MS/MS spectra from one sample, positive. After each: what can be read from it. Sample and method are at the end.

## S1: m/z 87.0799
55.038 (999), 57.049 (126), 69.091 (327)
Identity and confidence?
Composition C5H11O+; not identified further. This scan alone may not settle the call. Much of the strong signal is not assigned to this ion. Retention 13.8 min.

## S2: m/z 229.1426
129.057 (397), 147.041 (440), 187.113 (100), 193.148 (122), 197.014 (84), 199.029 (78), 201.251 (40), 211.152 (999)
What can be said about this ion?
Best ion formula, uncertain: C12H21O4+. This scan alone may not settle the call. Much of the strong signal is not assigned to this ion. Retention 13.8 min.

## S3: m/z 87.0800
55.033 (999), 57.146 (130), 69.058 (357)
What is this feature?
Best ion formula, uncertain: C5H11O+. This scan alone may not settle the call. Much of the strong signal is not assigned to this ion. Retention 13.9 min.

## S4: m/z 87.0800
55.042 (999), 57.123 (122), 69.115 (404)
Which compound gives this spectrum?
Best ion formula, uncertain: C5H11O+. This scan alone may not settle the call. Much of the strong signal is not assigned to this ion. Retention 13.9 min.

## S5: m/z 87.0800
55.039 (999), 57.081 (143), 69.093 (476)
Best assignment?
Composition C5H11O+; not identified further. This scan alone may not settle the call. Much of the strong signal is not assigned to this ion. Retention 13.9 min.

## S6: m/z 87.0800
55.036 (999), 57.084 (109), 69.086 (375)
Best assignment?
Best ion formula, uncertain: C5H11O+. This scan alone may not settle the call. Much of the strong signal is not assigned to this ion. Retention 13.9 min.

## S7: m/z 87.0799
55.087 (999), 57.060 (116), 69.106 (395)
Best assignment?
Best ion formula, uncertain: C5H11O+. This scan alone may not settle the call. Much of the strong signal is not assigned to this ion. Retention 13.9 min.

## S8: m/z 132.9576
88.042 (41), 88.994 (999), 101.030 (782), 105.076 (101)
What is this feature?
Reads as inorganic or metal-containing ion. This scan alone may not settle the call. Confidence 0.75. Retention 14.0 min.

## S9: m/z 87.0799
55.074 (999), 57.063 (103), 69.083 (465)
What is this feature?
Best ion formula, uncertain: C5H11O+. This scan alone may not settle the call. Much of the strong signal is not assigned to this ion. Retention 14.0 min.

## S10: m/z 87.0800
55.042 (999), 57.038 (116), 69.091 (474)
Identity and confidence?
Composition C5H11O+; not identified further. This scan alone may not settle the call. Much of the strong signal is not assigned to this ion. Retention 14.0 min.

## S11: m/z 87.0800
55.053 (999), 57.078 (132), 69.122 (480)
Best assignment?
Composition C5H11O+; not identified further. This scan alone may not settle the call. Much of the strong signal is not assigned to this ion. Retention 14.0 min.

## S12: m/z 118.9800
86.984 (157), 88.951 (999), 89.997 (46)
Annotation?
Reads as inorganic or metal-containing ion. This scan alone may not settle the call. Confidence 0.78. Retention 14.0 min.

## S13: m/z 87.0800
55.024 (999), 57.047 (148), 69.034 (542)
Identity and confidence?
Best ion formula, uncertain: C5H11O+. This scan alone may not settle the call. Much of the strong signal is not assigned to this ion. Retention 14.0 min.

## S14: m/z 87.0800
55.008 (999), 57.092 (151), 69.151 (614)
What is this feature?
Best ion formula, uncertain: C5H11O+. This scan alone may not settle the call. Much of the strong signal is not assigned to this ion. Retention 14.1 min.

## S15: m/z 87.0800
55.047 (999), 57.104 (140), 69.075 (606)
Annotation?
Best ion formula, uncertain: C5H11O+. This scan alone may not settle the call. Much of the strong signal is not assigned to this ion. Retention 14.1 min.

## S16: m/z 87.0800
55.054 (999, C4H7+ (loss of CH4O)), 57.072 (155), 69.107 (604)
What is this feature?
Composition C5H11O+; not identified further. This scan alone may not settle the call. Confidence 0.97. Retention 14.2 min.
Candidates for C5H10O [M+H]+, with the chance of each: 23% Isovaleraldehyde, CC(C)CC=O; 12% Pentanal, CCCCC=O; 12% 2-methylbutanal, CCC(C)C=O; 53% other

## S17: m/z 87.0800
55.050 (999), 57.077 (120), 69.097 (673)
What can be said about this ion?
Composition C5H11O+; not identified further. This scan alone may not settle the call. Much of the strong signal is not assigned to this ion. Retention 14.2 min.

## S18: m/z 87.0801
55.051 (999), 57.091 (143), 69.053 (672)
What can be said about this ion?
Best ion formula, uncertain: C5H11O+. This scan alone may not settle the call. Much of the strong signal is not assigned to this ion. Retention 14.3 min.

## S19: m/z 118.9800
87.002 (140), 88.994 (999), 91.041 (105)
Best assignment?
Reads as inorganic or metal-containing ion. This scan alone may not settle the call. Confidence 0.78. Retention 14.4 min.

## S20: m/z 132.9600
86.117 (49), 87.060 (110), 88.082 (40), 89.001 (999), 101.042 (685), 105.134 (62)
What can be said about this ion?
Reads as inorganic or metal-containing ion. This scan alone may not settle the call. Confidence 0.78. Retention 14.7 min.

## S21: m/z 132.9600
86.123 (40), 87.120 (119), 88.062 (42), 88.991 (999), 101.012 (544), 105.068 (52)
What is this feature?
Reads as inorganic or metal-containing ion. This scan alone may not settle the call. Confidence 0.78. Retention 15.0 min.

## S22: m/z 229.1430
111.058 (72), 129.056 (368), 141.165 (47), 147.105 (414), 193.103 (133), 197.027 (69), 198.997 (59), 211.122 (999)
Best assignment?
Best ion formula, uncertain: C12H21O4+. This scan alone may not settle the call. Much of the strong signal is not assigned to this ion. Retention 15.4 min.

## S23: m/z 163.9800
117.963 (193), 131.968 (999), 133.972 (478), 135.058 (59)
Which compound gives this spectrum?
Reads as inorganic or metal-containing ion. This scan alone may not settle the call. Confidence 0.78. Retention 16.7 min.

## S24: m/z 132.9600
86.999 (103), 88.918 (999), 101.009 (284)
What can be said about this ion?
Reads as inorganic or metal-containing ion. This scan alone may not settle the call. Confidence 0.78. Retention 16.8 min.

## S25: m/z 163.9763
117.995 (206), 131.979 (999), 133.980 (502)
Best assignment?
Reads as inorganic or metal-containing ion. This scan alone may not settle the call. Confidence 0.69. Retention 17.3 min.

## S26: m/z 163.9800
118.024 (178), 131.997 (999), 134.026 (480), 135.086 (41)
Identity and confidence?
Reads as inorganic or metal-containing ion. This scan alone may not settle the call. Confidence 0.78. Retention 17.9 min.

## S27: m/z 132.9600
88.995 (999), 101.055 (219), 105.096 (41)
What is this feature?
Reads as inorganic or metal-containing ion. This scan alone may not settle the call. Confidence 0.78. Retention 18.1 min.

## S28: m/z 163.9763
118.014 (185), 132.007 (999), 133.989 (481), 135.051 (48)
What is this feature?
Reads as inorganic or metal-containing ion. This scan alone may not settle the call. Confidence 0.78. Retention 18.2 min.

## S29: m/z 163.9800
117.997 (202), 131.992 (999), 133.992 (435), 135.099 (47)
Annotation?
Reads as inorganic or metal-containing ion. This scan alone may not settle the call. Confidence 0.78. Retention 18.3 min.

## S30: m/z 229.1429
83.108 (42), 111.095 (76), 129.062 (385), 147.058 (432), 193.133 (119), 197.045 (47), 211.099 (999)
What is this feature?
Composition C12H21O4+; not identified further. This scan alone may not settle the call. Much of the strong signal is not assigned to this ion. Retention 18.4 min.

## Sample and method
Species: Homo sapiens
Acquired on: LTQ Orbitrap Velos (Thermo Scientific)
Study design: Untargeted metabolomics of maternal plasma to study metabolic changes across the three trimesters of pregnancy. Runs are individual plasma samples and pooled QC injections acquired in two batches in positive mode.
Material: maternal plasma
Dataset: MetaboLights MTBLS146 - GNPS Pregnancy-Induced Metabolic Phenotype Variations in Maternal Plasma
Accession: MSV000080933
